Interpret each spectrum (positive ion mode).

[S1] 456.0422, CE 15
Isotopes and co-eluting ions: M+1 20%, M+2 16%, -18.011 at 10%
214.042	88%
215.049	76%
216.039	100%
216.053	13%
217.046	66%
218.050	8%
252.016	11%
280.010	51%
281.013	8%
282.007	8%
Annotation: Tentative composition C20H18Cl2NO7+. What was isolated is the M+2 isotope of that ion. It comes off at 424 s.

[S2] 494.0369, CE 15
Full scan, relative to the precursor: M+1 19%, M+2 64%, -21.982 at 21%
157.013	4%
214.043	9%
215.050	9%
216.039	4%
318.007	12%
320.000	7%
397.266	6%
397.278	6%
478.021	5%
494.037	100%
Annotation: [M+Na]+ of C20H19Cl2NO8; a weak lead is diclofenac beta-glucosiduronic acid, O=C(Cc1ccccc1Nc1c(Cl)cccc1Cl)OC1OC(C(=O)O)C(O)C(O)C1O or something close to it. It comes off at 426 s.
Possible structures for C20H19Cl2NO8 [M+Na]+ (probability): diclofenac beta-glucosiduronic acid, O=C(Cc1ccccc1Nc1c(Cl)cccc1Cl)OC1OC(C(=O)O)C(O)C(O)C1O: 0.61 | other: 0.39
Fragment ions: 494.037 = precursor | 318.007 = C14H11Cl2NNaO2+ | 216.039 = C7H12ClNNaO3+ | 214.043 = C13H9ClN+ | 157.013 = C6H5O5+

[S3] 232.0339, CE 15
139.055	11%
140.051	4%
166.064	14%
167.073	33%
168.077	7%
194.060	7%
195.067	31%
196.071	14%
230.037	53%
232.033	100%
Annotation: Ion C13H9ClNO+, likely [M+H]+ of C13H8ClNO; structure open. Likely class: Quinolines and derivatives. What was isolated is the M+2 isotope of that ion. It comes off at 432 s.

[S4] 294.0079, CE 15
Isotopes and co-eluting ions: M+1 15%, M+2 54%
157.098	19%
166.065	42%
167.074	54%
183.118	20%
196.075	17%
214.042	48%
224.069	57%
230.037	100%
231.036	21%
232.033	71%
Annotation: Tentative composition C14H10Cl2NO2+. It comes off at 432 s.
Possible structures (probability): 4`-Hydroxy Diclofenac, O=C(O)Cc1ccccc1Nc1c(Cl)cc(O)cc1Cl as [M+H-H2O]+: 0.25 | 1-(2,6-dichloro-4-hydroxyphenyl)-3H-indol-2-one, O=C1Cc2ccccc2N1c1c(Cl)cc(O)cc1Cl as [M+H]+: 0.08 | 1-(2,6-dichlorophenyl)-5-hydroxy-3H-indol-2-one, O=C1Cc2cc(O)ccc2N1c1c(Cl)cccc1Cl as [M+H]+: 0.05 | other: 0.62
Fragment ions: 230.037 = C13H9ClNO+ | 224.069 = C14H10NO2+ | 214.042 = C13H9ClN+ | 196.075 = C13H10NO+ | 166.065 = C12H8N+

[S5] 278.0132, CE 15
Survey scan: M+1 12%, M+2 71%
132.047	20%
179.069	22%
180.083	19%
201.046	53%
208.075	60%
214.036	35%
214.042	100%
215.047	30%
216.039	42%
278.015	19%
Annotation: Tentative formulas, best first: C14H10Cl2NO+, score 0.48. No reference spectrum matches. It comes off at 467 s.

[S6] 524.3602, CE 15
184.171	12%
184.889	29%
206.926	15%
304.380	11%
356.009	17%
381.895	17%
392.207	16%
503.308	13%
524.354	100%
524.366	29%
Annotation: Reads as multiply charged ion. Another ion of the same compound would help confirm this. The spectrum may be mixed. It comes off at 627 s.

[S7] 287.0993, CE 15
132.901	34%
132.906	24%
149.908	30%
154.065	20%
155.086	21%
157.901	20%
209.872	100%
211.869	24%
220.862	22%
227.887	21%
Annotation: Formula: undetermined. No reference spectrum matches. The spectrum may be mixed. It comes off at 895 s.

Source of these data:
Instrument: Waters SYNAPT G2-S
